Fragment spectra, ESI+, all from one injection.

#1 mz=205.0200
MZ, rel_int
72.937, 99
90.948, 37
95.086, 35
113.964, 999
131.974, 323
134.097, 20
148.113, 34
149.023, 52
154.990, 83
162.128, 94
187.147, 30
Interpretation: Reads as inorganic or metal-containing ion. (p = 0.80). RT = 6.8 min

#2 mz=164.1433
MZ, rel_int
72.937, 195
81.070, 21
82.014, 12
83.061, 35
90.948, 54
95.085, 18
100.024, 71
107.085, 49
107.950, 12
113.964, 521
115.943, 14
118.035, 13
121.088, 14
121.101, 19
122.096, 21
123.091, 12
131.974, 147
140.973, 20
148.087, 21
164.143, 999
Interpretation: Reads as inorganic or metal-containing ion. A better scan would help confirm this. (p = 0.78). RT = 6.8 min

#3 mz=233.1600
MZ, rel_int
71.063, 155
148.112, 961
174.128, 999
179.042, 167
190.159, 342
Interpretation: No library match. No formula scored well. RT = 6.8 min

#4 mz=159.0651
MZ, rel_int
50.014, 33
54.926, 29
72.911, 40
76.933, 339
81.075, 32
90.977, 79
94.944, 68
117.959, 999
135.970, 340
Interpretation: Reads as inorganic or metal-containing ion. (p = 0.80). RT = 6.9 min

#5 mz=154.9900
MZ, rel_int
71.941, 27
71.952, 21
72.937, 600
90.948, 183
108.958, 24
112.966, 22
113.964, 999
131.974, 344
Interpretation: Reads as inorganic or metal-containing ion. (p = 0.80). RT = 6.9 min

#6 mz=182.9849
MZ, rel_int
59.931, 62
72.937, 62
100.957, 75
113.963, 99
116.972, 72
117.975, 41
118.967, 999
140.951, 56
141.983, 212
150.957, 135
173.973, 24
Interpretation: Reads as inorganic or metal-containing ion. (p = 0.80). RT = 7.0 min

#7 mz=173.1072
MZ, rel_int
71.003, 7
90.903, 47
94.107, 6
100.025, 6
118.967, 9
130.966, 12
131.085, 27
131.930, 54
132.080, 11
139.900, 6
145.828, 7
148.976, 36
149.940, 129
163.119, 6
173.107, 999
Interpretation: Reads as inorganic or metal-containing ion. A better scan would help confirm this. (p = 0.78). RT = 7.0 min

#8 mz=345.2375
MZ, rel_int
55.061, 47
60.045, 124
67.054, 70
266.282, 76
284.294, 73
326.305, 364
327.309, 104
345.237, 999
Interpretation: Best ion formula, uncertain: C17H33N2O5+. A better scan would help confirm this. RT = 7.0 min

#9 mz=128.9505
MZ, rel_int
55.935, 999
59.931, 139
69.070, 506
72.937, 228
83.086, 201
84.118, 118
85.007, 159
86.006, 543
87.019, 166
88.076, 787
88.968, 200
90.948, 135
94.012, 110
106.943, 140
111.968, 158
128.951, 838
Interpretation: Probably not a sample metabolite as such: iron adduct ion, FeC2H3NO2+. A better scan would help confirm this. (p = 0.95). RT = 7.0 min

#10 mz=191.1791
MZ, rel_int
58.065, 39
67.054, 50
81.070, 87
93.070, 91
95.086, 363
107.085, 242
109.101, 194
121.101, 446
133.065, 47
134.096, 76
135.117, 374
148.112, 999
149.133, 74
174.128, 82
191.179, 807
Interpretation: The ion is C14H23+. (p = 1.00). RT = 7.0 min.
Peaks:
  67.054 C5H7+ loss of C9H16
  81.070 C6H9+ loss of C8H14
  93.070 C7H9+ loss of C7H14
  95.086 C7H11+ loss of C7H12
  107.085 C8H11+ loss of C6H12
  109.101 C8H13+ loss of C6H10
  121.101 C9H13+ loss of C5H10
  135.117 C10H15+ loss of C4H8
  149.133 C11H17+ loss of C3H6
  191.179 C14H23+ precursor

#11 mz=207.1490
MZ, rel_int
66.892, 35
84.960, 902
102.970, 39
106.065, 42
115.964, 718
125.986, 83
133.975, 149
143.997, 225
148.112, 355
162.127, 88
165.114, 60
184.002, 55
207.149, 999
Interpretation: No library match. No formula scored well. Small ions: 162.127 C11H16N+, 148.112 C10H14N+. RT = 7.0 min

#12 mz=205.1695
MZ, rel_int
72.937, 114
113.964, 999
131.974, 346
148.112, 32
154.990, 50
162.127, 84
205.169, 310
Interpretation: Best ion formula, uncertain: C13H21N2+. The call may need more than this one scan. Much of the strong signal is not assigned to this ion. RT = 7.0 min

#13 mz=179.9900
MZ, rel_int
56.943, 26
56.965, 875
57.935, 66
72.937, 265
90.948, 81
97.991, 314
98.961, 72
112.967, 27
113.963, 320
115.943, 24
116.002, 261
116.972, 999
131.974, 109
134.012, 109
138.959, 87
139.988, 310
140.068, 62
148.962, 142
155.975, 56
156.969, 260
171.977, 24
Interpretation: Reads as inorganic or metal-containing ion. (p = 0.80). RT = 7.0 min

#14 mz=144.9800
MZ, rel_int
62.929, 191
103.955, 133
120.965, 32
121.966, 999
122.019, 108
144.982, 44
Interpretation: Reads as inorganic or metal-containing ion. (p = 0.80). RT = 7.1 min

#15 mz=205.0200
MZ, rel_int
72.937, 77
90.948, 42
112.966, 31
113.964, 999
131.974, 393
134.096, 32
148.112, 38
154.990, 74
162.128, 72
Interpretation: Reads as inorganic or metal-containing ion. (p = 0.80). RT = 7.1 min

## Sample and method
Sample origin: Rattus norvegicus
MS platform: Q Exactive
Study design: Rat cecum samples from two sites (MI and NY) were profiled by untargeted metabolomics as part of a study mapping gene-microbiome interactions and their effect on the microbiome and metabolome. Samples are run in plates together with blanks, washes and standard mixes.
Material: cecum
Setting: site MI
Method: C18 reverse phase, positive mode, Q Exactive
Extract: 50% MeOH
Data set: CMI - SEED - Cecum Metabolomics
Tags: rat, cecum, SEED, CMI
